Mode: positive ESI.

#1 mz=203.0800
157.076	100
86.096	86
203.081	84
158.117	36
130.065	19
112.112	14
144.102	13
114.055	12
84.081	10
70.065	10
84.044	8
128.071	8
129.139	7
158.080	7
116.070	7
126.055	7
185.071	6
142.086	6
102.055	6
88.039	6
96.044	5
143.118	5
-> By mass alone: 157.076 C10H9N2+, 142.086 C7H12NO2+, 130.065 C9H8N+, 128.071 C6H10NO2+, 126.055 C6H8NO2+, 114.055 C5H8NO2+, 102.055 C4H8NO2+, 96.044 C5H6NO+, 88.039 C3H6NO2+, 84.081 C5H10N+, 84.044 C4H6NO+, 70.065 C4H8N+. Possible markers: 130.065 (indole methylene). No confident formula. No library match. Elutes at 26 s.

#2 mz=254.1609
195.113	100	C10H15N2O2+ (CH5N3 lost)
254.161	77	C11H20N5O2+ precursor
153.054	14
194.129	13	C10H16N3O+ (CH4N2O lost)
149.060	11
195.065	10
60.081	10	C3H10N+
167.118	8	C9H15N2O+ (C2H5N3O lost)
84.081	8	C5H10N+
120.081	7	C8H10N+
196.116	5
237.136	5
70.065	5	C4H8N+
208.097	5
168.065	4
87.044	4	C4H7O2+
-> Ion formula probably C11H20N5O2+. Confidence 0.58. Elutes at 26 s.
Ranked candidates for C11H19N5O2 [M+H]+: Verpacamide A, NC(N)=NCCCC1NC(=O)C2CCCN2C1=O (39%); none of these (61%)

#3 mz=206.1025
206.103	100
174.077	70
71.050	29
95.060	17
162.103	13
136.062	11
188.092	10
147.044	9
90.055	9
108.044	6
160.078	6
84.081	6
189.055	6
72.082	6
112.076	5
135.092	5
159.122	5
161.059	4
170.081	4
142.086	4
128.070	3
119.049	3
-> Ion formula probably C8H16NO5+. This scan alone may not settle the call. Elutes at 27 s.

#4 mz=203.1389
157.076	100
86.096	89	C5H12N+
158.117	57	C8H16NO2+ (CH3NO lost)
130.065	18
112.112	17	C7H14N+ (C2H5NO3 lost)
140.107	15	C8H14NO+ (CH5NO2 lost)
70.065	15	C4H8N+
114.055	14	C5H8NO2+ (C4H11NO lost)
144.102	14	C7H14NO2+ (C2H5NO lost)
84.081	13	C5H10N+
84.045	13	C4H6NO+
186.112	12	C9H16NO3+ (NH3 lost)
129.139	12	C7H17N2+ (C2H2O3 lost)
116.071	9	C5H10NO2+ (C4H9NO lost)
158.081	9
128.071	9	C6H10NO2+ (C3H9NO lost)
126.055	8	C6H8NO2+ (C3H11NO lost)
72.081	8	C4H10N+
90.055	8	C3H8NO2+
156.138	7
142.087	7	C7H12NO2+ (C2H7NO lost)
98.096	6	C6H12N+
-> C9H19N2O3+; most likely C9H18N2O3 as [M+H]+. No structure assigned. Likely class: Carboxylic acids and derivatives. Confidence 0.91. Elutes at 27 s.
Ranked candidates for C9H18N2O3 [M+H]+: Leu-ala, CC(C)CC(N)C(=O)NC(C)C(=O)O (20%); H-ile-ala-oh, CCC(C)C(N)C(=O)NC(C)C(=O)O (6%); none of these (74%)

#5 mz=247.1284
72.081	100	C4H10N+
118.086	75	C5H12NO2+
84.044	47	C4H6NO+
184.097	29	C9H14NO3+ (CH5NO2 lost)
200.128	28
130.050	20	C5H8NO3+
230.102	19	C10H16NO5+ (NH3 lost)
86.096	16	C5H12N+
247.130	11	C10H19N2O5+ precursor
228.123	9
230.138	8
84.081	7	C5H10N+
70.065	7	C4H8N+
131.058	7
182.117	6
156.102	6	C8H14NO2+ (C2H5NO3 lost)
201.132	6
98.060	4	C5H8NO+
-> Tentatively gamma-glutamylvaline, CC(C)C(NC(=O)CCC(N)C(=O)O)C(=O)O (C10H18N2O5, [M+H]+). Confidence 0.68. Elutes at 28 s.
Ranked candidates for C10H18N2O5 [M+H]+: gamma-glutamylvaline, CC(C)C(NC(=O)CCC(N)C(=O)O)C(=O)O (68%); 2-amino-5-[[(1S)-1-carboxybutyl]amino]-5-oxopentanoic acid, CCCC(NC(=O)CCC(N)C(=O)O)C(=O)O (4%); none of these (28%)

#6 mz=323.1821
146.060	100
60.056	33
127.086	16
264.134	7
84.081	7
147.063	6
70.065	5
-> By mass alone: 127.086 C6H11N2O+, 84.081 C5H10N+. Ranked ion formulas (unconfirmed): C14H23N6O3+, score 0.26. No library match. Elutes at 28 s.

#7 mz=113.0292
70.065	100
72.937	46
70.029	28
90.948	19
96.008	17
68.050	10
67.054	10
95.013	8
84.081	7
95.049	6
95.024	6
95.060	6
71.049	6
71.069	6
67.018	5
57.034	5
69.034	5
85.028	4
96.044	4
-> By mass alone: 68.050 C4H6N+, 67.054 C5H7+. No confident formula. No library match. Elutes at 28 s.

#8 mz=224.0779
178.072	100	C7H8N5O+ (CH2O2 lost)
178.086	20
224.077	13	C8H10N5O3+ precursor
132.081	13
84.081	12	C5H10N+
164.070	8
205.097	8
138.055	5
162.055	5
87.044	4	C4H7O2+
-> [M+H]+ of C8H9N5O3; a weak lead is N2-Carboxyethyl-guanine, O=C(O)CCNc1nc2nc[nH]c2c(=O)[nH]1 or something close to it. This scan alone may not settle the call. Confidence 0.55. Elutes at 28 s.
Ranked candidates for C8H9N5O3 [M+H]+: 2-[(6-oxo-1,7-dihydropurin-2-yl)amino]propanoic acid, CC(Nc1nc2nc[nH]c2c(=O)[nH]1)C(=O)O (30%); N2-Carboxyethyl-guanine, O=C(O)CCNc1nc2nc[nH]c2c(=O)[nH]1 (21%); none of these (49%)

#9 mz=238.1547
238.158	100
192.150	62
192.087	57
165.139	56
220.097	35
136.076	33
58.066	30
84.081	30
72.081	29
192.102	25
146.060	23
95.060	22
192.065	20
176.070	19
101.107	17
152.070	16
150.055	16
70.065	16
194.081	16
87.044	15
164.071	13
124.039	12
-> Losses from the precursor: CH2O2 to 192.150. By mass alone: 165.139 C10H17N2+, 152.070 C8H10NO2+, 136.076 C8H10NO+, 124.039 C6H6NO2+, 101.107 C5H13N2+, 95.060 C5H7N2+, 87.044 C4H7O2+, 84.081 C5H10N+, 72.081 C4H10N+, 70.065 C4H8N+, 58.066 C3H8N+. Possible markers: 136.076 (tyrosine immonium), 84.081 (lysine or pipecolate immonium), 70.065 (proline immonium). No confident formula. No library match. Elutes at 29 s.

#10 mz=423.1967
339.154	100	C16H23N2O6+ (CH8O4 lost)
84.081	66	C5H10N+
120.081	62	C8H10N+
164.107	58	C10H14NO+
86.096	42	C5H12N+
70.065	33	C4H8N+
110.071	32
387.176	29	C17H27N2O8+ (2 H2O lost)
130.050	27	C5H8NO3+
84.045	26	C4H6NO+
129.102	25	C6H13N2O+
72.081	20	C4H10N+
230.139	19	C11H20NO4+
369.165	19	C17H25N2O7+ (3 H2O lost)
338.170	18
161.012	18
143.001	18
147.076	17	C5H11N2O3+
212.128	17	C11H18NO3+
159.076	16	C6H11N2O3+
145.061	15	C5H9N2O3+
141.065	15	C6H9N2O2+
-> C17H31N2O10+; most likely C17H30N2O10 as [M+H]+. No structure assigned. This scan alone may not settle the call. Confidence 0.87. Elutes at 29 s.
Ranked candidates for C17H30N2O10 [M+H]+: N-Fructosyl isoleucylglutamate, CCC(C)C(NCC1(O)OCC(O)C(O)C1O)C(=O)NC(CCC(=O)O)C(=O)O (11%); CC(C)CC(NCC(=O)C(O)C(O)C(O)CO)C(=O)NC(CCC(=O)O)C(=O)O (in silico) (8%); none of these (81%)

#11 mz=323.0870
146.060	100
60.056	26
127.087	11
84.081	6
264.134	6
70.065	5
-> By mass alone: 127.087 C6H11N2O+, 84.081 C5H10N+. No confident formula. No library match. Elutes at 29 s.

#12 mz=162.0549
162.055	100	C9H8NO2+ precursor
120.081	19
134.060	13	C8H8NO+ (CO lost)
144.044	7	C9H6NO+ (H2O lost)
85.028	6	C4H5O2+ (C5H3N lost)
116.049	6	C8H6N+ (CH2O2 lost)
69.034	3	C4H5O+ (C5H3NO lost)
103.054	2	C8H7+ (CHNO2 lost)
88.039	2
106.065	2	C7H8N+ (C2O2 lost)
95.060	2
97.028	2	C5H5O2+ (C4H3N lost)
121.084	2
61.029	2
91.054	1	C7H7+ (C2HNO2 lost)
103.039	1
107.049	1	C7H7O+ (C2HNO lost)
120.044	1	C7H6NO+ (C2H2O lost)
127.039	1
135.044	1	C8H7O2+ (HCN lost)
133.035	1
131.049	1
-> The ion is C9H8NO2+. Confidence 1.00. Elutes at 30 s.
Ranked candidates for C9H7NO2 [M+H]+: 2,8-Quinolinediol, O=c1ccc2cccc(O)c2[nH]1 (8%); 7-Methylisatin, Cc1cccc2c1NC(=O)C2=O (4%); none of these (88%)

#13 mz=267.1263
124.087	100	C6H10N3+
123.079	70	C6H9N3+•
267.128	66	C12H19N4OS+ precursor
136.062	45
151.098	38	C7H11N4+
122.071	22	C6H8N3+
238.101	18	C11H16N3OS+ (CH3N lost)
145.055	12
81.045	8	C4H5N2+
120.081	7	C8H10N+
250.105	7
144.048	6	C6H10NOS+
134.071	4	C7H8N3+
-> Ion formula probably C12H19N4OS+. Confidence 0.83. Elutes at 30 s.

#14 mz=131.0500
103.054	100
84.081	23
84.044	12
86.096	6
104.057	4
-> Losses from the precursor: CO to 103.054. By mass alone: 103.054 C8H7+, 84.081 C5H10N+. Possible markers: 84.081 (lysine or pipecolate immonium). No confident formula. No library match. Elutes at 30 s.

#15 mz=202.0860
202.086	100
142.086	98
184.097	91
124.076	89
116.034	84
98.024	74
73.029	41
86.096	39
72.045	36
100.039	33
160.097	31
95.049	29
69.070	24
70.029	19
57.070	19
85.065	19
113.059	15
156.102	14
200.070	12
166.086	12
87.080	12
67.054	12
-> Ion formula probably C12H12NO2+. Elutes at 32 s.

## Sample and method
Source given for the study: C57BL/6N
MS platform: Q Exactive
Time: pre sleep deprivation
Method: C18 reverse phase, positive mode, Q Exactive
Material: control food
Extract: methanol-water (1:1)
Latitude and longitude as deposited: 42.06 N, 87.67 W
Title: ONR Primary - Stool
